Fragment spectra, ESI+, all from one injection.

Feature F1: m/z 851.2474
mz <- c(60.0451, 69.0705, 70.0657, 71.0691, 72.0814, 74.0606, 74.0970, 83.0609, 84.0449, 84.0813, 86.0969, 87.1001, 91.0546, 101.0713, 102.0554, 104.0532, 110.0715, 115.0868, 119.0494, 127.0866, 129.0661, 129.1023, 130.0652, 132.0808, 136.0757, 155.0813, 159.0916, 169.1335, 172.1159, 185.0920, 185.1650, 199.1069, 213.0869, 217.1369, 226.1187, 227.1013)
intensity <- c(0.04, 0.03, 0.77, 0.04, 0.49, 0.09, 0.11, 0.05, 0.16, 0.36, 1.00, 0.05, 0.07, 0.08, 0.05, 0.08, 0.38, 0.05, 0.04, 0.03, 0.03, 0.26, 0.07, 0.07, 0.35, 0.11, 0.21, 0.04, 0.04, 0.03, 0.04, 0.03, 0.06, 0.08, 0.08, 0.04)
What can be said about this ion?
Low-mass fragments fit 110.0715 C5H8N3+, 102.0554 C4H8NO2+, 101.0713 C4H9N2O+, 91.0546 C7H7+, 86.0969 C5H12N+, 84.0813 C5H10N+, 84.0449 C4H6NO+, 83.0609 C4H7N2+, 74.0970 C4H12N+, 74.0606 C3H8NO+, 72.0814 C4H10N+, 70.0657 C4H8N+. Commonly read as 110.0715 (histidine immonium), 86.0969 (leucine or isoleucine immonium), 84.0813 (lysine or pipecolate immonium), though other structures fit. Formula: undetermined. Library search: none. Elutes at 3.1 min.

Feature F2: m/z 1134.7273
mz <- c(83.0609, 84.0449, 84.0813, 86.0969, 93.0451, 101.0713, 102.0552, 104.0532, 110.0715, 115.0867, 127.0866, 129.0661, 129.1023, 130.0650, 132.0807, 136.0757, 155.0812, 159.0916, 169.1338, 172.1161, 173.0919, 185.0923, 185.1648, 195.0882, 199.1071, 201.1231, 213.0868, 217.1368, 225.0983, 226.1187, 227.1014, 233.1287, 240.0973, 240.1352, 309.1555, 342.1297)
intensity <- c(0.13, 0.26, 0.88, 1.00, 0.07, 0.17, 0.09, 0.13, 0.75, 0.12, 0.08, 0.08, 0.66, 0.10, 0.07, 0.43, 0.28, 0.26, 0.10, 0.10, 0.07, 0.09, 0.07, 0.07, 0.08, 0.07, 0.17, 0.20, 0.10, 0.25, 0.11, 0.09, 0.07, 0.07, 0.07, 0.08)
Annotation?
Low-mass fragments fit 173.0919 C7H13N2O3+, 169.1338 C9H17N2O+, 129.0661 C5H9N2O2+, 127.0866 C6H11N2O+, 115.0867 C5H11N2O+, 110.0715 C5H8N3+, 102.0552 C4H8NO2+, 101.0713 C4H9N2O+, 93.0451 C5H5N2+, 86.0969 C5H12N+, 84.0813 C5H10N+, 84.0449 C4H6NO+, 83.0609 C4H7N2+. Commonly read as 110.0715 (histidine immonium), 86.0969 (leucine or isoleucine immonium), 84.0813 (lysine or pipecolate immonium), though other structures fit. Formula: undetermined. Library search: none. Elutes at 3.3 min.

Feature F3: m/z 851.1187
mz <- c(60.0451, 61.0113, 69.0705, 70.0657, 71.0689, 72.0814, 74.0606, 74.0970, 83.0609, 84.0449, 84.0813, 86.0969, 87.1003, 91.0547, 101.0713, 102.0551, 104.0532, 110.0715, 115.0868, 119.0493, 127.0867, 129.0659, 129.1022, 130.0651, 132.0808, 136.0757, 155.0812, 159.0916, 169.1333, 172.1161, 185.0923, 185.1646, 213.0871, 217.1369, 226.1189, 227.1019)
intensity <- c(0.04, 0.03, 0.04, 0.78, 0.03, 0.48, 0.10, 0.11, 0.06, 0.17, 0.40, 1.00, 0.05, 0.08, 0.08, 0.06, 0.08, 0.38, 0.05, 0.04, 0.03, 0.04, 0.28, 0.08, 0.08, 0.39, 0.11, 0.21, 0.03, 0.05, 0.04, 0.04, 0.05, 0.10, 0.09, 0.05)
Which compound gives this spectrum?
Low-mass fragments fit 115.0868 C5H11N2O+, 110.0715 C5H8N3+, 102.0551 C4H8NO2+, 101.0713 C4H9N2O+, 91.0547 C7H7+, 86.0969 C5H12N+, 84.0813 C5H10N+, 84.0449 C4H6NO+, 83.0609 C4H7N2+, 74.0970 C4H12N+, 74.0606 C3H8NO+, 72.0814 C4H10N+, 70.0657 C4H8N+. Commonly read as 110.0715 (histidine immonium), 86.0969 (leucine or isoleucine immonium), 84.0813 (lysine or pipecolate immonium), though other structures fit. Formula: undetermined. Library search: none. Elutes at 3.2 min.

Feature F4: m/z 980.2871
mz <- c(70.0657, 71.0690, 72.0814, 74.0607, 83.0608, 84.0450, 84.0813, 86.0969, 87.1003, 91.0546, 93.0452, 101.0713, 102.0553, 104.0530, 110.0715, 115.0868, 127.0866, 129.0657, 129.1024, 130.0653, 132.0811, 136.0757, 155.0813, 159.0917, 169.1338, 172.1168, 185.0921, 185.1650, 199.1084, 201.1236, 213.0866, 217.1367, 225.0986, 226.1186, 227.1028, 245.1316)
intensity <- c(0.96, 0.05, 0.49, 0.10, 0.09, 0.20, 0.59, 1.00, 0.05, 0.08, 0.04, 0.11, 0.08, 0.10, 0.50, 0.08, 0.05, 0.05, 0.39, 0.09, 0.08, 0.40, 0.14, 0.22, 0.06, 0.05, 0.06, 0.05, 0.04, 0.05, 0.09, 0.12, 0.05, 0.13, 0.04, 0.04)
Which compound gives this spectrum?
Low-mass fragments fit 169.1338 C9H17N2O+, 129.0657 C5H9N2O2+, 115.0868 C5H11N2O+, 110.0715 C5H8N3+, 102.0553 C4H8NO2+, 101.0713 C4H9N2O+, 91.0546 C7H7+, 86.0969 C5H12N+, 84.0813 C5H10N+, 84.0450 C4H6NO+, 83.0608 C4H7N2+, 74.0607 C3H8NO+, 72.0814 C4H10N+, 70.0657 C4H8N+. Commonly read as 110.0715 (histidine immonium), 86.0969 (leucine or isoleucine immonium), 84.0813 (lysine or pipecolate immonium), though other structures fit. Formula: undetermined. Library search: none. Elutes at 3.3 min.

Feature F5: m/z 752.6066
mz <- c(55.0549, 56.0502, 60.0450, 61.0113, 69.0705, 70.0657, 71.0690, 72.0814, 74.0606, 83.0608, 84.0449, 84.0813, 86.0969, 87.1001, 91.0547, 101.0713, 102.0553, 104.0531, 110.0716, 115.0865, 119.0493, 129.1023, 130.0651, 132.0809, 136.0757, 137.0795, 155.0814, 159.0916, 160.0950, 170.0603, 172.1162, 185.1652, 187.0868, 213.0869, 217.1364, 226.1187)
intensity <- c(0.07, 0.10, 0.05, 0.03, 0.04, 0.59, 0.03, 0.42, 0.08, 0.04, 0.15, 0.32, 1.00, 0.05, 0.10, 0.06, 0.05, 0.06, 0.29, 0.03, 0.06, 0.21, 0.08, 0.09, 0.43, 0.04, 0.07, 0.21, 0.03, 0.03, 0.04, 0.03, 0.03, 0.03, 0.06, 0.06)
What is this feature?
Low-mass fragments fit 110.0716 C5H8N3+, 102.0553 C4H8NO2+, 101.0713 C4H9N2O+, 91.0547 C7H7+, 86.0969 C5H12N+, 84.0813 C5H10N+, 84.0449 C4H6NO+, 74.0606 C3H8NO+, 72.0814 C4H10N+, 70.0657 C4H8N+, 56.0502 C3H6N+, 55.0549 C4H7+. Commonly read as 110.0716 (histidine immonium), 86.0969 (leucine or isoleucine immonium), 84.0813 (lysine or pipecolate immonium), though other structures fit. Formula: undetermined. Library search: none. Elutes at 3.3 min.

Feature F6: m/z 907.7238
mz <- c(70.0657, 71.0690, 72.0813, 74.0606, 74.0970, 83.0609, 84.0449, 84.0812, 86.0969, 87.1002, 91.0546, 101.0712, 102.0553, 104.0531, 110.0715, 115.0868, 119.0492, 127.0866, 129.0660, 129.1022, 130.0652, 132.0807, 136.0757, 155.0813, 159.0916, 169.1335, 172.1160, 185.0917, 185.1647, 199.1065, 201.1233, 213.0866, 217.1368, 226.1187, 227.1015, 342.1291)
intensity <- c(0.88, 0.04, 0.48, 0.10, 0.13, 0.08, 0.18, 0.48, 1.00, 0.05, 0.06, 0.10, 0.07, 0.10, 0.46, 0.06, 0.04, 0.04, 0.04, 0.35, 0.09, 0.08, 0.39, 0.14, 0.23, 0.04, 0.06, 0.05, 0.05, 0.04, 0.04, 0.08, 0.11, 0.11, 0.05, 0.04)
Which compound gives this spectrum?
Low-mass fragments fit 115.0868 C5H11N2O+, 110.0715 C5H8N3+, 102.0553 C4H8NO2+, 101.0712 C4H9N2O+, 91.0546 C7H7+, 86.0969 C5H12N+, 84.0812 C5H10N+, 84.0449 C4H6NO+, 83.0609 C4H7N2+, 74.0970 C4H12N+, 74.0606 C3H8NO+, 72.0813 C4H10N+, 70.0657 C4H8N+. Commonly read as 110.0715 (histidine immonium), 86.0969 (leucine or isoleucine immonium), 84.0812 (lysine or pipecolate immonium), though other structures fit. Formula: undetermined. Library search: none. Elutes at 3.2 min.

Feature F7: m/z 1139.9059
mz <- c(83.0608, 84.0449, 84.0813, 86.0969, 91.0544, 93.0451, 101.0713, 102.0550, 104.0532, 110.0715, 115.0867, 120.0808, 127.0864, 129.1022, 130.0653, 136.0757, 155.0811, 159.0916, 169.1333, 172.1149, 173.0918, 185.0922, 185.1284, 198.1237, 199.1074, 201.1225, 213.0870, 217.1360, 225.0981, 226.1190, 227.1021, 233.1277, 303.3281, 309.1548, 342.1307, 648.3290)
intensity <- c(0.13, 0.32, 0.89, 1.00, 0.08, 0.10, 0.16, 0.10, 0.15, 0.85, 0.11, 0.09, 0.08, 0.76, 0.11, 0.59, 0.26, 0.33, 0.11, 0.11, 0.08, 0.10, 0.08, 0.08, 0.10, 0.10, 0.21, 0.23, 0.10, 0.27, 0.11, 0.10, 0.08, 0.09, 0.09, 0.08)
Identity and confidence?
Low-mass fragments fit 173.0918 C7H13N2O3+, 120.0808 C8H10N+, 115.0867 C5H11N2O+, 110.0715 C5H8N3+, 102.0550 C4H8NO2+, 101.0713 C4H9N2O+, 93.0451 C5H5N2+, 91.0544 C7H7+, 86.0969 C5H12N+, 84.0813 C5H10N+, 84.0449 C4H6NO+, 83.0608 C4H7N2+. Commonly read as 110.0715 (histidine immonium), 86.0969 (leucine or isoleucine immonium), 84.0813 (lysine or pipecolate immonium), though other structures fit. Formula: undetermined. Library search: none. Elutes at 3.2 min.

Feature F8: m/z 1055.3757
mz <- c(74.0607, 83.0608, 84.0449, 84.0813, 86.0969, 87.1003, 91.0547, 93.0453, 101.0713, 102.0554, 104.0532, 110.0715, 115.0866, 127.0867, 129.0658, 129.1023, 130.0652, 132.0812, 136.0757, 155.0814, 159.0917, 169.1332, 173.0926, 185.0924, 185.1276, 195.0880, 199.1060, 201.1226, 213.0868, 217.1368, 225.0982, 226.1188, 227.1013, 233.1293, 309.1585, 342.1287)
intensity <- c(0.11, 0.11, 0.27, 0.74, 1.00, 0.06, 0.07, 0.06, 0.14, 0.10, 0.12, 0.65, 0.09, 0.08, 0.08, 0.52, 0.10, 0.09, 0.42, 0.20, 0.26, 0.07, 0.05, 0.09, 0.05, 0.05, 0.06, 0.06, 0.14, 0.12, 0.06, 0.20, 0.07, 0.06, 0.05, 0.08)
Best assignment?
Low-mass fragments fit 173.0926 C7H13N2O3+, 129.0658 C5H9N2O2+, 127.0867 C6H11N2O+, 115.0866 C5H11N2O+, 110.0715 C5H8N3+, 102.0554 C4H8NO2+, 101.0713 C4H9N2O+, 93.0453 C5H5N2+, 91.0547 C7H7+, 86.0969 C5H12N+, 84.0813 C5H10N+, 84.0449 C4H6NO+, 83.0608 C4H7N2+, 74.0607 C3H8NO+. Commonly read as 110.0715 (histidine immonium), 86.0969 (leucine or isoleucine immonium), 84.0813 (lysine or pipecolate immonium), though other structures fit. Formula: undetermined. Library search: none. Elutes at 3.1 min.

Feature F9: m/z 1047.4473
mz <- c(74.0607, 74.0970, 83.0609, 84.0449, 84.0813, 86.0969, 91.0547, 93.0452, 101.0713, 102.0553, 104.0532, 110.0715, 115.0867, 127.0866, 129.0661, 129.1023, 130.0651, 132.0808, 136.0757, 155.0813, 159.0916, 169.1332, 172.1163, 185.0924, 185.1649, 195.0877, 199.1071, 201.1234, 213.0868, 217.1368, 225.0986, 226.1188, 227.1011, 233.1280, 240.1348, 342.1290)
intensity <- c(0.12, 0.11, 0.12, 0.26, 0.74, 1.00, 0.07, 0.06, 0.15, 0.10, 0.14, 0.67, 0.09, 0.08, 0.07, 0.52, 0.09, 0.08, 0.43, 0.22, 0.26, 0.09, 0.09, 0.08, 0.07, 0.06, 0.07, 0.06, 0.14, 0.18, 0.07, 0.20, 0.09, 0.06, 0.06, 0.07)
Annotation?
Low-mass fragments fit 129.0661 C5H9N2O2+, 127.0866 C6H11N2O+, 115.0867 C5H11N2O+, 110.0715 C5H8N3+, 102.0553 C4H8NO2+, 101.0713 C4H9N2O+, 93.0452 C5H5N2+, 91.0547 C7H7+, 86.0969 C5H12N+, 84.0813 C5H10N+, 84.0449 C4H6NO+, 83.0609 C4H7N2+, 74.0970 C4H12N+, 74.0607 C3H8NO+. Commonly read as 110.0715 (histidine immonium), 86.0969 (leucine or isoleucine immonium), 84.0813 (lysine or pipecolate immonium), though other structures fit. Formula: undetermined. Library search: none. Elutes at 3.0 min.

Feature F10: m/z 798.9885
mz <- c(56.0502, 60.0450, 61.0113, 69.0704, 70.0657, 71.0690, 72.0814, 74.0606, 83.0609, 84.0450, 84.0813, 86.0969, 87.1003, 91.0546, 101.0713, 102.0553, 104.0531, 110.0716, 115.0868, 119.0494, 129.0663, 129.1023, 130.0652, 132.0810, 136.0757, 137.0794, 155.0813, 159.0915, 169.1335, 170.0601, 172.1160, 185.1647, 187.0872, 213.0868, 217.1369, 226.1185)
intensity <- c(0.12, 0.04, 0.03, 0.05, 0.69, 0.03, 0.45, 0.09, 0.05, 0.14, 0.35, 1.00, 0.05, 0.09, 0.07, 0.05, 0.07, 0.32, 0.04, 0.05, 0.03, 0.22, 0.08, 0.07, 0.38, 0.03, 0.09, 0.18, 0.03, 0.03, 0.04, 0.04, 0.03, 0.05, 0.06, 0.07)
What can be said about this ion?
Low-mass fragments fit 110.0716 C5H8N3+, 102.0553 C4H8NO2+, 101.0713 C4H9N2O+, 91.0546 C7H7+, 86.0969 C5H12N+, 84.0813 C5H10N+, 84.0450 C4H6NO+, 74.0606 C3H8NO+, 72.0814 C4H10N+, 70.0657 C4H8N+, 56.0502 C3H6N+. Commonly read as 110.0716 (histidine immonium), 86.0969 (leucine or isoleucine immonium), 84.0813 (lysine or pipecolate immonium), though other structures fit. Formula: undetermined. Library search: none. Elutes at 3.1 min.

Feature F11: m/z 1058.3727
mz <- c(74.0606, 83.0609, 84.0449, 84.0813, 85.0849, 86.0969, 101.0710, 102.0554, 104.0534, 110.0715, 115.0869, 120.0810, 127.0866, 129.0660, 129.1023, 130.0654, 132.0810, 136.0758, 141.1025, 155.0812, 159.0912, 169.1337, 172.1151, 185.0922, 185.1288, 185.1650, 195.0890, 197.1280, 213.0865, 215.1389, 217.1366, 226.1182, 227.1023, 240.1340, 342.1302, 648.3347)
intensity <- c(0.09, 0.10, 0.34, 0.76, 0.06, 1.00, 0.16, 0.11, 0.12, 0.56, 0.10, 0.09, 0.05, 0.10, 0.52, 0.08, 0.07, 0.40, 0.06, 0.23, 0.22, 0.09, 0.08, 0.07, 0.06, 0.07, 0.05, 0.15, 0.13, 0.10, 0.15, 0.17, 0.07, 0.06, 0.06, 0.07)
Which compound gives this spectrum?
Low-mass fragments fit 169.1337 C9H17N2O+, 141.1025 C7H13N2O+, 129.0660 C5H9N2O2+, 127.0866 C6H11N2O+, 120.0810 C8H10N+, 115.0869 C5H11N2O+, 110.0715 C5H8N3+, 102.0554 C4H8NO2+, 101.0710 C4H9N2O+, 86.0969 C5H12N+, 84.0813 C5H10N+, 84.0449 C4H6NO+, 83.0609 C4H7N2+, 74.0606 C3H8NO+. Commonly read as 110.0715 (histidine immonium), 86.0969 (leucine or isoleucine immonium), 84.0813 (lysine or pipecolate immonium), though other structures fit. Formula: undetermined. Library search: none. Elutes at 3.2 min.

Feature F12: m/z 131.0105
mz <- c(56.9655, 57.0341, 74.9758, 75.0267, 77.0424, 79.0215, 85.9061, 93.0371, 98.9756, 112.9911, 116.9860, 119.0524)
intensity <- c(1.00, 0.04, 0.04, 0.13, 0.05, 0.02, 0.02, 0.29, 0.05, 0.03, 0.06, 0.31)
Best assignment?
Tentative composition C3H8KO3+. Another ion of the same compound would help confirm this. Some main peaks are unassigned, so the spectrum may be mixed. Elutes at 3.2 min.

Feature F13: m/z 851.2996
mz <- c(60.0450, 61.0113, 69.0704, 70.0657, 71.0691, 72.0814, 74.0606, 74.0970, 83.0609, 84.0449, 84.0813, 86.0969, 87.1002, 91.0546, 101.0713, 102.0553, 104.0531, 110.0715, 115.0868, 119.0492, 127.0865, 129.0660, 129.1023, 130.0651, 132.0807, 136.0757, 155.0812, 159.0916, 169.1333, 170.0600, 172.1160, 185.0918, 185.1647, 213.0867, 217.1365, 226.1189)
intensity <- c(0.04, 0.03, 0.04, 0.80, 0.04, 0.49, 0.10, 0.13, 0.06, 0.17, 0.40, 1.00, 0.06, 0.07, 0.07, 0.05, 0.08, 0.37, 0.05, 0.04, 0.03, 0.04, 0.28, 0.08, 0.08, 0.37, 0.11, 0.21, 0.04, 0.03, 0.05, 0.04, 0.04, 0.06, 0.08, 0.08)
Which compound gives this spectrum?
Low-mass fragments fit 115.0868 C5H11N2O+, 110.0715 C5H8N3+, 102.0553 C4H8NO2+, 101.0713 C4H9N2O+, 91.0546 C7H7+, 86.0969 C5H12N+, 84.0813 C5H10N+, 84.0449 C4H6NO+, 83.0609 C4H7N2+, 74.0970 C4H12N+, 74.0606 C3H8NO+, 72.0814 C4H10N+, 70.0657 C4H8N+. Commonly read as 110.0715 (histidine immonium), 86.0969 (leucine or isoleucine immonium), 84.0813 (lysine or pipecolate immonium), though other structures fit. Formula: undetermined. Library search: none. Elutes at 3.2 min.

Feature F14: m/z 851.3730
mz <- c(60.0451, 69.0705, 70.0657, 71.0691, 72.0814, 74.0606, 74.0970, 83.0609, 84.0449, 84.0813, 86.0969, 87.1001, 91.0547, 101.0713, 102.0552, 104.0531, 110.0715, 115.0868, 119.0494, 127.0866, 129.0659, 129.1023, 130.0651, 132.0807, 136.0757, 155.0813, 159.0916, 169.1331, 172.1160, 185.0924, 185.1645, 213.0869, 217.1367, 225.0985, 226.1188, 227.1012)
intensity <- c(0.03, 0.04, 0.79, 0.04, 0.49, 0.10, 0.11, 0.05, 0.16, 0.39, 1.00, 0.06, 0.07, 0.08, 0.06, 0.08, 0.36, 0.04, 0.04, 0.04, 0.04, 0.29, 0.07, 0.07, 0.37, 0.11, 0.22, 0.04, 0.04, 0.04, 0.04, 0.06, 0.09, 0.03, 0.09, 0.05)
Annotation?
Low-mass fragments fit 110.0715 C5H8N3+, 102.0552 C4H8NO2+, 101.0713 C4H9N2O+, 91.0547 C7H7+, 86.0969 C5H12N+, 84.0813 C5H10N+, 84.0449 C4H6NO+, 83.0609 C4H7N2+, 74.0970 C4H12N+, 74.0606 C3H8NO+, 72.0814 C4H10N+, 70.0657 C4H8N+. Commonly read as 110.0715 (histidine immonium), 86.0969 (leucine or isoleucine immonium), 84.0813 (lysine or pipecolate immonium), though other structures fit. Formula: undetermined. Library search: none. Elutes at 3.1 min.

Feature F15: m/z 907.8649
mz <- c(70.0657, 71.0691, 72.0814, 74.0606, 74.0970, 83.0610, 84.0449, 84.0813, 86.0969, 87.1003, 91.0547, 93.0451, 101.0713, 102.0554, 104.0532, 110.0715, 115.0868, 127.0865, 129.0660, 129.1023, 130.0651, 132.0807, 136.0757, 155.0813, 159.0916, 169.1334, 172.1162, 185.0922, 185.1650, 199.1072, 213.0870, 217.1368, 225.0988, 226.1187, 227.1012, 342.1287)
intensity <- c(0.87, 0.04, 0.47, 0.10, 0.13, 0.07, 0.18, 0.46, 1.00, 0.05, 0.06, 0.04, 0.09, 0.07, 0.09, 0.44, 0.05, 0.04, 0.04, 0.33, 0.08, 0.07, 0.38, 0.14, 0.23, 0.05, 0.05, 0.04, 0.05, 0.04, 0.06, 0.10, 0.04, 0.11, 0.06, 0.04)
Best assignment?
Low-mass fragments fit 115.0868 C5H11N2O+, 110.0715 C5H8N3+, 102.0554 C4H8NO2+, 101.0713 C4H9N2O+, 91.0547 C7H7+, 86.0969 C5H12N+, 84.0813 C5H10N+, 84.0449 C4H6NO+, 83.0610 C4H7N2+, 74.0970 C4H12N+, 74.0606 C3H8NO+, 72.0814 C4H10N+, 70.0657 C4H8N+. Commonly read as 110.0715 (histidine immonium), 86.0969 (leucine or isoleucine immonium), 84.0813 (lysine or pipecolate immonium), though other structures fit. Formula: undetermined. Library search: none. Elutes at 3.2 min.

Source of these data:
Instrument: Q Exactive HF
Run type: blank
Study: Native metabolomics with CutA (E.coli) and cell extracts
